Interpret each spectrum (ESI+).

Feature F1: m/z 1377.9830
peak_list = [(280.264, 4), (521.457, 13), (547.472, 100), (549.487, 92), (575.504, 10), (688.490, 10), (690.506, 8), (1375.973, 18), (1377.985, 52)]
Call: Best ion formula, uncertain: C72H144N2NaO16P2+. Another ion of the same compound would help confirm this. Some main peaks are unassigned, so the spectrum may be mixed. tR 922 s.

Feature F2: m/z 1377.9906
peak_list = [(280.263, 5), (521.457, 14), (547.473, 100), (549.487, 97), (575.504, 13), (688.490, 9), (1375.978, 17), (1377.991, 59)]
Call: Best ion formula, uncertain: C72H144N2NaO16P2+. Another ion of the same compound would help confirm this. Some main peaks are unassigned, so the spectrum may be mixed. tR 912 s.

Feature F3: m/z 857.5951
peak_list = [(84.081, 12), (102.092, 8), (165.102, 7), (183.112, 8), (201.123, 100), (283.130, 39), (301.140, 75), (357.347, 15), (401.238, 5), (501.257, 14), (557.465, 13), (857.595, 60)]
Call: Likely formula C43H80N6O11 ([M+H]+, ion C43H81N6O11+). Estimated probability 0.75. tR 818 s.
Possible structures for C43H80N6O11 [M+H]+ (probability): CCCCCCCCCCCCCCCC(=O)NCCCCCN(O)C(=O)CCC(=O)NCCCCCN(O)C(=O)CCC(=O)NCCCCCN(O)C(=O)CCC(=O)O (in silico) (0.17); not listed (0.83)
Peak assignments: 84.081 C5H10N+; 102.092 C5H12NO+; 165.102 C9H13N2O+; 183.112 C9H15N2O2+; 201.123 C9H17N2O3+; 357.347 C21H45N2O2+; 557.465 C30H61N4O5+; 857.595 C43H81N6O11+ (precursor)

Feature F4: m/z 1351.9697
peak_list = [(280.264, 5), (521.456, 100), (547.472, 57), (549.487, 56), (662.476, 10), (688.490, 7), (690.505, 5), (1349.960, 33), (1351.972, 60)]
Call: Best ion formula, uncertain: C72H141N2O16P2+. Another ion of the same compound would help confirm this. Some main peaks are unassigned, so the spectrum may be mixed. tR 920 s.

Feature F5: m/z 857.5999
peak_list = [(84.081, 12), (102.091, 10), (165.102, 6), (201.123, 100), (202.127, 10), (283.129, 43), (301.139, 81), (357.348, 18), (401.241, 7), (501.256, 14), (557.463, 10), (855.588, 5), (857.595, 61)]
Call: Likely formula C43H80N6O11 ([M+H]+, ion C43H81N6O11+). Estimated probability 0.75. tR 815 s.
Possible structures for C43H80N6O11 [M+H]+ (probability): CCCCCCCCCCCCCCCC(=O)NCCCCCN(O)C(=O)CCC(=O)NCCCCCN(O)C(=O)CCC(=O)NCCCCCN(O)C(=O)CCC(=O)O (in silico) (0.17); not listed (0.83)
Peak assignments: 84.081 C5H10N+; 102.091 C5H12NO+; 165.102 C9H13N2O+; 201.123 C9H17N2O3+; 283.129 C13H19N2O5+; 301.139 C13H21N2O6+; 357.348 C21H45N2O2+; 501.256 C22H37N4O9+; 557.463 C30H61N4O5+

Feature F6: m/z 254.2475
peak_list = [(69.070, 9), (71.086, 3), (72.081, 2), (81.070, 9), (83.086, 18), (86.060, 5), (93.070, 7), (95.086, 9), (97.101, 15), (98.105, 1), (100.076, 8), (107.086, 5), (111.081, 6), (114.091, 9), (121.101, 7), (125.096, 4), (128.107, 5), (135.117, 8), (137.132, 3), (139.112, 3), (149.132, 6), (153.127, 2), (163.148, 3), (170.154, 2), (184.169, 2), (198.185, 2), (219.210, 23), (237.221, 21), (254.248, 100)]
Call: Likely formula C16H31NO ([M+H]+, ion C16H32NO+). Estimated probability 0.77. tR 855 s.
Peak assignments: 69.070 C5H9+ (C11H23NO lost); 71.086 C5H11+ (C11H21NO lost); 72.081 C4H10N+ (C12H22O lost); 81.070 C6H9+ (C10H23NO lost); 83.086 C6H11+ (C10H21NO lost); 86.060 C4H8NO+ (C12H24 lost); 93.070 C7H9+ (C9H23NO lost); 95.086 C7H11+ (C9H21NO lost); 97.101 C7H13+ (C9H19NO lost); 100.076 C5H10NO+ (C11H22 lost); 107.086 C8H11+ (C8H21NO lost); 111.081 C7H11O+ (C9H21N lost); 114.091 C6H12NO+ (C10H20 lost); 121.101 C9H13+ (C7H19NO lost); 125.096 C8H13O+ (C8H19N lost); 128.107 C7H14NO+ (C9H18 lost); 135.117 C10H15+ (C6H17NO lost); 137.132 C10H17+ (C6H15NO lost); 139.112 C9H15O+ (C7H17N lost); 153.127 C10H17O+ (C6H15N lost); 170.154 C10H20NO+ (C6H12 lost); 184.169 C11H22NO+ (C5H10 lost); 198.185 C12H24NO+ (C4H8 lost); 219.210 C16H27+ (H2O + NH3 lost); 237.221 C16H29O+ (NH3 lost); 254.248 C16H32NO+ (precursor)

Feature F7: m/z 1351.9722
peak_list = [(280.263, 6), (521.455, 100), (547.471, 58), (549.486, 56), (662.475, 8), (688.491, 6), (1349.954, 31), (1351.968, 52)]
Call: Best ion formula, uncertain: C72H141N2O16P2+. Another ion of the same compound would help confirm this. Some main peaks are unassigned, so the spectrum may be mixed. tR 928 s.

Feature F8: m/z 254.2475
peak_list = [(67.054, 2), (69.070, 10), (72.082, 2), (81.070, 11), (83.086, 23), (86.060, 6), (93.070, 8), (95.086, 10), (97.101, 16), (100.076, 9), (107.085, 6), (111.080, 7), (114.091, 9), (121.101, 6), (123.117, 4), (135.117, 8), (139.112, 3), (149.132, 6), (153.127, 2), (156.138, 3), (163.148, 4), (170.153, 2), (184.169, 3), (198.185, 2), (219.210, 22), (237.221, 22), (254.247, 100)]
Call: Likely formula C16H31NO ([M+H]+, ion C16H32NO+). Class: Fatty Acyls. Estimated probability 0.73. tR 853 s.
Peak assignments: 67.054 C5H7+ (C11H25NO lost); 69.070 C5H9+ (C11H23NO lost); 72.082 C4H10N+ (C12H22O lost); 81.070 C6H9+ (C10H23NO lost); 83.086 C6H11+ (C10H21NO lost); 86.060 C4H8NO+ (C12H24 lost); 93.070 C7H9+ (C9H23NO lost); 95.086 C7H11+ (C9H21NO lost); 97.101 C7H13+ (C9H19NO lost); 100.076 C5H10NO+ (C11H22 lost); 107.085 C8H11+ (C8H21NO lost); 111.080 C7H11O+ (C9H21N lost); 114.091 C6H12NO+ (C10H20 lost); 121.101 C9H13+ (C7H19NO lost); 123.117 C9H15+ (C7H17NO lost); 135.117 C10H15+ (C6H17NO lost); 139.112 C9H15O+ (C7H17N lost); 153.127 C10H17O+ (C6H15N lost); 156.138 C9H18NO+ (C7H14 lost); 170.153 C10H20NO+ (C6H12 lost); 184.169 C11H22NO+ (C5H10 lost); 198.185 C12H24NO+ (C4H8 lost); 219.210 C16H27+ (H2O + NH3 lost); 237.221 C16H29O+ (NH3 lost); 254.247 C16H32NO+ (precursor)

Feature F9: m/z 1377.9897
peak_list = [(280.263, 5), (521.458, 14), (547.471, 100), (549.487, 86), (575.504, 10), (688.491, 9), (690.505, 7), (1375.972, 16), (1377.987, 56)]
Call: Best ion formula, uncertain: C72H144N2NaO16P2+. Another ion of the same compound would help confirm this. Some main peaks are unassigned, so the spectrum may be mixed. tR 923 s.

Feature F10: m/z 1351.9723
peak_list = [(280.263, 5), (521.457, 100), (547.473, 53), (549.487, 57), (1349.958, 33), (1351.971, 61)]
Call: Best ion formula, uncertain: C72H141N2O16P2+. Another ion of the same compound would help confirm this. Some main peaks are unassigned, so the spectrum may be mixed. tR 876 s.

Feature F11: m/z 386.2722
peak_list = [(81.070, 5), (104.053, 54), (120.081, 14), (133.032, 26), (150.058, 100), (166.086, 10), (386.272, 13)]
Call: Probably FA 16:1 amide of methionine, C21H39NO3S, as [M+H]+. Estimated probability 0.80. tR 896 s.
Peak assignments: 81.070 C6H9+; 104.053 C4H10NS+; 120.081 C8H10N+; 133.032 C5H9O2S+; 150.058 C5H12NO2S+; 166.086 C9H12NO2+; 386.272 C21H40NO3S+ (precursor)

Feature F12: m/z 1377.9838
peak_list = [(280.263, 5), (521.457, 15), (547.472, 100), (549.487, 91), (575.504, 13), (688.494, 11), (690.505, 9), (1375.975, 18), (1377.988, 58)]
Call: Best ion formula, uncertain: C72H144N2NaO16P2+. Another ion of the same compound would help confirm this. Some main peaks are unassigned, so the spectrum may be mixed. tR 918 s.

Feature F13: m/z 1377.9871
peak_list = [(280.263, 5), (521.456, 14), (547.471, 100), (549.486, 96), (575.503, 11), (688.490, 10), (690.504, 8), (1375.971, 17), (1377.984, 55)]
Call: Best ion formula, uncertain: C72H144N2NaO16P2+. Another ion of the same compound would help confirm this. Some main peaks are unassigned, so the spectrum may be mixed. tR 924 s.

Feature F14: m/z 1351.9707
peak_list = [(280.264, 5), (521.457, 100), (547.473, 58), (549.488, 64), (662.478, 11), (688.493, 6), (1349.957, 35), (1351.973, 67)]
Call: Best ion formula, uncertain: C72H141N2O16P2+. Another ion of the same compound would help confirm this. Some main peaks are unassigned, so the spectrum may be mixed. tR 911 s.

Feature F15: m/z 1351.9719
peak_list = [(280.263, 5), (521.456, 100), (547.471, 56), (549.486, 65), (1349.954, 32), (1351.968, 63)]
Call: Best ion formula, uncertain: C72H141N2O16P2+. Another ion of the same compound would help confirm this. Some main peaks are unassigned, so the spectrum may be mixed. tR 883 s.

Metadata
Sample origin: Pseudoalteromonas
MS platform: impact II
Preparation in this study: Cultures on agar or in broth extracted with 2:2:1 MeOH:EtOAc:H2O, wet or lyophilized; LC-MS/MS on a Bruker impact II QTOF.
Strain: Cnat-2-41
Extract: Lyophilized
Medium: agar
Dataset: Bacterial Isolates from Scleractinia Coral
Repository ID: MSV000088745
